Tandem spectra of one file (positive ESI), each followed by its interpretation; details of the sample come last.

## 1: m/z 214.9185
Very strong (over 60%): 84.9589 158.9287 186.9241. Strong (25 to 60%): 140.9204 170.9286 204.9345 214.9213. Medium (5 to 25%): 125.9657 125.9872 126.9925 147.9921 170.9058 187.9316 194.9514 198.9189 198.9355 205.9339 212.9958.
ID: Reads as inorganic or metal-containing ion. Estimated probability 0.80. Retention 13 s.

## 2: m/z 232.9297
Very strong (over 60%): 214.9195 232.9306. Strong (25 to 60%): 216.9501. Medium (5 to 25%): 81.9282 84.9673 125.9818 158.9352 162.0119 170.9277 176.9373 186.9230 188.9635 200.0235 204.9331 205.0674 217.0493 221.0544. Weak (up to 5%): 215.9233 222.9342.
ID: Reads as inorganic or metal-containing ion. A better scan would help confirm this. Estimated probability 0.71. Retention 13 s.

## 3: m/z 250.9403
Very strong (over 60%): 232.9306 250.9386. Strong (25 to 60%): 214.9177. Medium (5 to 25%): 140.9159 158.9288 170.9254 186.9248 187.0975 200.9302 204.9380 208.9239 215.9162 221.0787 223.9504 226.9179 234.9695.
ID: Neutral losses: H2O to 232.9306, 2 H2O to 214.9177, CH2O2 + H2O to 186.9248. No formula scored well. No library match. Retention 13 s.

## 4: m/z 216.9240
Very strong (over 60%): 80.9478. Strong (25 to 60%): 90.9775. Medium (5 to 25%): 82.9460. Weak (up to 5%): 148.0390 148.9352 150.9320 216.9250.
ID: Likely salt cluster ion: C2O2ClF3Na3+. Estimated probability 0.97. Retention 13 s.

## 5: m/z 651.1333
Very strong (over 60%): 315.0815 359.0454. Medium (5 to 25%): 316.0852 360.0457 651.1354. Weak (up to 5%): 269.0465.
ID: Formula candidates: C32H27O15+ (score 0.30, explains 97%). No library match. Retention 17 s.

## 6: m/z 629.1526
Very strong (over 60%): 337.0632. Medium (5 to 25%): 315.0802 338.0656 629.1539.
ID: Formula candidates: C30H29O15+ (score 0.29, explains 100%). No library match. Retention 18 s.

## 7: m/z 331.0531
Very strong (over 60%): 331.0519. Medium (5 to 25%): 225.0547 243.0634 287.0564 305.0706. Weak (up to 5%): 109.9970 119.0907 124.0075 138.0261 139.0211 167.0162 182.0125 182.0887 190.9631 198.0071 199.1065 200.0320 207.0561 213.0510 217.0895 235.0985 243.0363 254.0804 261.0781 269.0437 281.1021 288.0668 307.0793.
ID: Composition C10H16KN2O8+; not identified further. This ion alone may not settle the call. Retention 19 s.

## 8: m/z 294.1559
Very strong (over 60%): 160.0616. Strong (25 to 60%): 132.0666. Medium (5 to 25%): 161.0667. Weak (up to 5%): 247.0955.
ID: Likely formula C12H23NO7 ([M+H]+, ion C12H24NO7+). Likely class: Carboxylic acids and derivatives. Estimated probability 0.77. Retention 24 s.

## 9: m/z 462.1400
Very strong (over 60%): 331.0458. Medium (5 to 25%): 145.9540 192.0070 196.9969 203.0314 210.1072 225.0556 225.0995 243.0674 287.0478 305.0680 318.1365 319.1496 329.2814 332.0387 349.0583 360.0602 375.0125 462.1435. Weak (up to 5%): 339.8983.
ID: Formula candidates: C14H28N3O12S+ (score 0.09, explains 87%). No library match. Retention 26 s.

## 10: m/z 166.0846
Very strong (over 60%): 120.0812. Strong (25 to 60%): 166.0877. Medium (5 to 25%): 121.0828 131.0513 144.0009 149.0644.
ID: Tentatively Phenylalanine, NC(Cc1ccccc1)C(=O)O (C9H11NO2, [M+H]+). A better scan would help confirm this. Estimated probability 0.67. Retention 34 s.
Chance of each structure for C9H11NO2 [M+H]+: 0.67 Phenylalanine, NC(Cc1ccccc1)C(=O)O; 0.33 not listed

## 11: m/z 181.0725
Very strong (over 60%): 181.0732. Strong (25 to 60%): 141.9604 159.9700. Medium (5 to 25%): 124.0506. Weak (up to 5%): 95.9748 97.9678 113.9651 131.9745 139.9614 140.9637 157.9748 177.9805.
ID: Reads as inorganic or metal-containing ion. Estimated probability 0.80. Retention 99 s.

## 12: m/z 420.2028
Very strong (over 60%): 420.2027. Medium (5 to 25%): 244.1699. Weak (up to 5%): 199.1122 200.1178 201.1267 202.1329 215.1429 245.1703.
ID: Neutral losses: C6H8O6 to 244.1699. Tentatively O=C(O)C1OC(Oc2ccc3c(c2)C24CCCCC2C(C3)NCC4)C(O)C(O)C1O or a related isomer (C22H29NO7, [M+H]+). Estimated probability 0.66. Retention 129 s.
Chance of each structure for C22H29NO7 [M+H]+: 0.66 O=C(O)C1OC(Oc2ccc3c(c2)C24CCCCC2C(C3)NCC4)C(O)C(O)C1O; 0.04 O=C(O)C1OC(Oc2ccc3c(c2)C24CCNC(CC2)CC4CC3)C(O)C(O)C1O; 0.30 not listed

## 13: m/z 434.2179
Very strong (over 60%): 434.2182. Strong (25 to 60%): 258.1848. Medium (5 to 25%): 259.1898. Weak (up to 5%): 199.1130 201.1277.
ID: Neutral losses: C6H8O6 to 258.1848. Tentatively dextrorphan O-glucuronide, CN1CCC23CCCCC2C1Cc1ccc(OC2OC(C(=O)O)C(O)C(O)C2O)cc13 or a related isomer (C23H31NO7, [M+H]+). Estimated probability 0.67. Retention 130 s.
Chance of each structure for C23H31NO7 [M+H]+: 0.67 dextrorphan O-glucuronide, CN1CCC23CCCCC2C1Cc1ccc(OC2OC(C(=O)O)C(O)C(O)C2O)cc13; 0.03 C[N+]1(C2OC(C(=O)[O-])C(O)C(O)C2O)CCC23CCCCC2C1Cc1ccc(O)cc13 (in silico); 0.30 not listed

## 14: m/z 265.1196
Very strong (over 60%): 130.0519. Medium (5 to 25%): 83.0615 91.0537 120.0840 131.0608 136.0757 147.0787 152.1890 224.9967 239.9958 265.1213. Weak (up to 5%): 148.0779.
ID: [M+H]+ of C13H16N2O4, probably Phenylacetylglutamine, NC(=O)CCC(NC(=O)Cc1ccccc1)C(=O)O. Estimated probability 0.74. Retention 133 s.
Chance of each structure for C13H16N2O4 [M+H]+: 0.74 Phenylacetylglutamine, NC(=O)CCC(NC(=O)Cc1ccccc1)C(=O)O; 0.26 not listed

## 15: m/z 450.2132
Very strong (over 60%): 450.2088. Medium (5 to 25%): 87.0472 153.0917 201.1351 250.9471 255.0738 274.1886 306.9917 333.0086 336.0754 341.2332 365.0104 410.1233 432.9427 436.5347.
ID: Tentative composition C23H32NO8+. A better scan would help confirm this. Retention 135 s.

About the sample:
Sample origin: Homo sapiens
Instrument: maXis
Preparation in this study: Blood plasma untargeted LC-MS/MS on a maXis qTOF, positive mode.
Sample metadata: material: blood plasma; clinical group: after antibiotics; method: LC-MS/MS positive mode maXis; time: 360 min after dosing; treatment: probe drugs (omeprazole, dextromethorphan, caffeine, midazolam)
Title: INN - Drug Metabolism Blood
Accession: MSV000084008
